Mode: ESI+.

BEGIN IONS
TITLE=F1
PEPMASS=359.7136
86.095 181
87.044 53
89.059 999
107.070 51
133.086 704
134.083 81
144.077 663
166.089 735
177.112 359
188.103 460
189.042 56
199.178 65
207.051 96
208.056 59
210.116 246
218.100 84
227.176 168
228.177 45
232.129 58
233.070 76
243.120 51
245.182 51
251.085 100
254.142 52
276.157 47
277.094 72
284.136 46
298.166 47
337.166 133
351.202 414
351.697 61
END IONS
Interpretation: Fragments with one fitting formula: 107.070 C4H11O3+, 89.059 C4H9O2+, 87.044 C4H7O2+, 86.095 C5H12N+. RT = 3.1 min

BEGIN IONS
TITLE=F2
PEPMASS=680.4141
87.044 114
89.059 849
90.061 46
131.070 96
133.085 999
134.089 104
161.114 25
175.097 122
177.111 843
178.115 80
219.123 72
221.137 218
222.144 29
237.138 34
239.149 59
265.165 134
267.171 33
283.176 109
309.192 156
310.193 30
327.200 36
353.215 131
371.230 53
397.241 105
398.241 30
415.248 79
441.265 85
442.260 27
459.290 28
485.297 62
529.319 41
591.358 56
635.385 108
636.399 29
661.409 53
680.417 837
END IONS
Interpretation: Fragments with one fitting formula: 131.070 C6H11O3+, 89.059 C4H9O2+, 87.044 C4H7O2+. RT = 3.1 min

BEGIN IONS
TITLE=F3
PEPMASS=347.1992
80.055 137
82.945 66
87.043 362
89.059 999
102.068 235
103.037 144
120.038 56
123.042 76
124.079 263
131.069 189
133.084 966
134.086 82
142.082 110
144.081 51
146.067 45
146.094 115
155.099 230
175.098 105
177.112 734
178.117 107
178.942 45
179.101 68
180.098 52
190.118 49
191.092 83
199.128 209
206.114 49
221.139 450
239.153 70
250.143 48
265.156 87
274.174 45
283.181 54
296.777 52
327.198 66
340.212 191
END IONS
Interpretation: Fragments with one fitting formula: 89.059 C4H9O2+, 87.043 C4H7O2+. RT = 3.1 min

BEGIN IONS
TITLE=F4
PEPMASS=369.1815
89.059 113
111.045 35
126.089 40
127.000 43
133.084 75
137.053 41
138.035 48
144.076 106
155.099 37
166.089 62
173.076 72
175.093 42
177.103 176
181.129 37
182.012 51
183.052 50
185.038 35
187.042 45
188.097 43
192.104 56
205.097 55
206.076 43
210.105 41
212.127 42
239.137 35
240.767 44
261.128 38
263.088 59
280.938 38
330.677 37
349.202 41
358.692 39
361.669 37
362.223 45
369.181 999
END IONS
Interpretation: C21H25N2O4+; most likely C21H24N2O4 as [M+H]+. No structure assigned. RT = 3.1 min

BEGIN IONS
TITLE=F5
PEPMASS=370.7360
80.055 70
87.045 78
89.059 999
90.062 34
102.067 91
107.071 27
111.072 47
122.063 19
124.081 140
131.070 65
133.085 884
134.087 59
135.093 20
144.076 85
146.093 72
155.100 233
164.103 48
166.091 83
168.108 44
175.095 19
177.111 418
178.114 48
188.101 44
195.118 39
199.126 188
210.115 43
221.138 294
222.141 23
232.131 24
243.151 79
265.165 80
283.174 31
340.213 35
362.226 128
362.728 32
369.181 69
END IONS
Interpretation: Fragments with one fitting formula: 144.076 C5H10N3O2+, 89.059 C4H9O2+, 87.045 C4H7O2+. RT = 3.1 min

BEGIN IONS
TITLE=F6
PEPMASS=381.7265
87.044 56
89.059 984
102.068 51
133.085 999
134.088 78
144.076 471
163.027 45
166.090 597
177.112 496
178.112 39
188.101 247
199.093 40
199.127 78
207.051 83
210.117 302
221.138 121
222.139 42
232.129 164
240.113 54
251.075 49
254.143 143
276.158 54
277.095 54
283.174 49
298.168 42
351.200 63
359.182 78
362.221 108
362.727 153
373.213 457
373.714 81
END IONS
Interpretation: Fragments with one fitting formula: 89.059 C4H9O2+, 87.044 C4H7O2+. RT = 3.1 min

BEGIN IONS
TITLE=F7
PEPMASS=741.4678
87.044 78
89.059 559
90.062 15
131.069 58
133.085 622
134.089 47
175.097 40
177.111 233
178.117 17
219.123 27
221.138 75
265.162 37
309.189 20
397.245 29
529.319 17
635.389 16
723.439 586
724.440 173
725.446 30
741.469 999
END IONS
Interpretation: Fragments with one fitting formula: 89.059 C4H9O2+, 87.044 C4H7O2+. RT = 3.1 min

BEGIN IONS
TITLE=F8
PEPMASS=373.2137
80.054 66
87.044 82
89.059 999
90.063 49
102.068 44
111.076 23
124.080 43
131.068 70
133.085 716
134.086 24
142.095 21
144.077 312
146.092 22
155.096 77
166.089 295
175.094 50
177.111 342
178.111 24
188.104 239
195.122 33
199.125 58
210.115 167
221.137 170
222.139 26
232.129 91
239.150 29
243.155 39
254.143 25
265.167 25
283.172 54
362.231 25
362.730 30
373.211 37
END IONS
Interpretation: Likely magnesium adduct ion: MgC11H33N4O8+. Confidence 0.58. RT = 3.1 min

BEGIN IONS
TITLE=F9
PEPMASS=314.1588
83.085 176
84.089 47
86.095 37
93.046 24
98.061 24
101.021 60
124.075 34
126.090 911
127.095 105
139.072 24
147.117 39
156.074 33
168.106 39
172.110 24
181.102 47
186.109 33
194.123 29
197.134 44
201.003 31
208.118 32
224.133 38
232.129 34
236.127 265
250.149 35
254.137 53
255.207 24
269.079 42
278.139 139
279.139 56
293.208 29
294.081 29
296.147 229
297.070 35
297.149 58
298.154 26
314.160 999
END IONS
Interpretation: Composition C15H24NO6+; not identified further. This scan alone may not settle the call. Confidence 0.95. RT = 3.2 min.
Annotated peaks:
  83.085: C6H11+
  86.095: C5H12N+
  126.090: C7H12NO+
  147.117: C11H15+
  236.127: C13H18NO3+ (loss of C2H6O3)
  254.137: C13H20NO4+ (loss of C2H4O2)
  296.147: C15H22NO5+ (loss of H2O)
  314.160: C15H24NO6+ (precursor)

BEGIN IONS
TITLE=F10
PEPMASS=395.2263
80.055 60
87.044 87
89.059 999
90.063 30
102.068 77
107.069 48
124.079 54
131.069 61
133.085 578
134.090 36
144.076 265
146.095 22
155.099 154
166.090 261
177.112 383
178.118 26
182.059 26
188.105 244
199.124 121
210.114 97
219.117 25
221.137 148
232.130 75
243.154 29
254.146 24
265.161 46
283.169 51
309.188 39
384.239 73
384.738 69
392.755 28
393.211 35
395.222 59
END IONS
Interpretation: Fragments with one fitting formula: 89.059 C4H9O2+, 87.044 C4H7O2+. RT = 3.2 min

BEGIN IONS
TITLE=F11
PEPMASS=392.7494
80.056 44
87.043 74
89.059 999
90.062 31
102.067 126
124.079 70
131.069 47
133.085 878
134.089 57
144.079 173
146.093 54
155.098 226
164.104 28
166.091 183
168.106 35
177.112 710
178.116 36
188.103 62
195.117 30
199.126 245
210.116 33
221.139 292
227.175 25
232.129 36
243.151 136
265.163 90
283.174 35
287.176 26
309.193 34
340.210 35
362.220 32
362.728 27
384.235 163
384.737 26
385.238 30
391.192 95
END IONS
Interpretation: Fragments with one fitting formula: 89.059 C4H9O2+, 87.043 C4H7O2+. RT = 3.2 min

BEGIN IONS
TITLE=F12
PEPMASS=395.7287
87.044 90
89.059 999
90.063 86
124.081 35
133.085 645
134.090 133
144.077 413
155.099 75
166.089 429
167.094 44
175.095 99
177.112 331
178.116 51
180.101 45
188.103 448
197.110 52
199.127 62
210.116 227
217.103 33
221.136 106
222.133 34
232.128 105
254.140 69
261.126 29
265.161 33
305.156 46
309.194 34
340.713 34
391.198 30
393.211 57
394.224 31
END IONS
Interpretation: Fragments with one fitting formula: 89.059 C4H9O2+, 87.044 C4H7O2+. RT = 3.2 min

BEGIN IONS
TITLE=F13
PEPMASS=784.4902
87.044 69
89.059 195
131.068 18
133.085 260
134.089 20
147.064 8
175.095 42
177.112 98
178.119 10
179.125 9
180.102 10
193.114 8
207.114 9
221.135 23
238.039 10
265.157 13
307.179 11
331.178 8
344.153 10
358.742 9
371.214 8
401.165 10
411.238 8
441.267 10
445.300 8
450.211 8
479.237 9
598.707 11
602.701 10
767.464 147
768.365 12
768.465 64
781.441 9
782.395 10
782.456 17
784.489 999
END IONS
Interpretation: [M+NH4]+ of C34H70O18, probably HO-PEG17-OH, OCCOCCOCCOCCOCCOCCOCCOCCOCCOCCOCCOCCOCCOCCOCCOCCOCCO. Likely class: Organooxygen compounds. Confidence 0.79. RT = 3.2 min.
Annotated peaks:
  87.044: C4H7O2+
  89.059: C4H9O2+ (*CCOCCO)
  133.085: C6H13O3+ (*CCOCCOCCO)
  175.095: C8H15O4+
  177.112: C8H17O4+ (*CCOCCOCCOCCO)
  265.157: C19H21O+
  767.464: C34H71O18+ (loss of NH3)
  784.489: C34H74NO18+ (precursor)
Structure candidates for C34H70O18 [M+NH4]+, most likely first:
  0.79 HO-PEG17-OH, OCCOCCOCCOCCOCCOCCOCCOCCOCCOCCOCCOCCOCCOCCOCCOCCOCCO
  0.21 not listed

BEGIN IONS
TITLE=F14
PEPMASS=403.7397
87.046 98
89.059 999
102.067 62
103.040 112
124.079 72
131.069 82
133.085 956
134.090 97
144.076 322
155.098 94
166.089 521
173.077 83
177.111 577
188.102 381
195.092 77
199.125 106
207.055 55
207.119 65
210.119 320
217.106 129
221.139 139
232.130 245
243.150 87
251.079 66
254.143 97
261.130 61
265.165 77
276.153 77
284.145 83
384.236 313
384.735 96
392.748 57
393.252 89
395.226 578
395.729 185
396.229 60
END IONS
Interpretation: Fragments with one fitting formula: 144.076 C5H10N3O2+, 89.059 C4H9O2+. RT = 3.2 min

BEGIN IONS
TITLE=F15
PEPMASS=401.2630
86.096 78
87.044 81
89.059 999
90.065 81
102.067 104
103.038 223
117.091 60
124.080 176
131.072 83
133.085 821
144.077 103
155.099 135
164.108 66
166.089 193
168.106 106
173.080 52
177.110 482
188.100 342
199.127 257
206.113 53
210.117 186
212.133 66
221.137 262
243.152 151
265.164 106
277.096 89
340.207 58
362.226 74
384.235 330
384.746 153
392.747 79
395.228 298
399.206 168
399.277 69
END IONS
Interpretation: Ion formula probably C20H37N2O6+. This scan alone may not settle the call. Confidence 0.58. RT = 3.2 min.
Annotated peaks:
  86.096: C5H12N+
  87.044: C4H7O2+
  89.059: C4H9O2+
  103.038: C4H7O3+
  117.091: C6H13O2+
  133.085: C6H13O3+
  173.080: C8H13O4+
  221.137: C10H21O5+
  265.164: C12H25O6+
  384.235: C20H34NO6+ (loss of NH3)

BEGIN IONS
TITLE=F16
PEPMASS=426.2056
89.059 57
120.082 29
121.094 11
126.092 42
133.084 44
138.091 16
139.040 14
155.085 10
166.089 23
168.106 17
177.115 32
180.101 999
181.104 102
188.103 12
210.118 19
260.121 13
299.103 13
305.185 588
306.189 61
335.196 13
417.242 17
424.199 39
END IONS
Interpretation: Tentative formulas, best first: C20H32N3O5S+ (score 0.11, explains 83%). Fragments with one fitting formula: 89.059 C4H9O2+. RT = 3.2 min

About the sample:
Organism or sample type: Homo sapiens
Mass spectrometer: maXis
Study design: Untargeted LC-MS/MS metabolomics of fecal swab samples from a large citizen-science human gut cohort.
Material: feces
Clinical group: healthy
Extract: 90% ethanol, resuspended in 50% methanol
Project: AmericanGut3K dataset
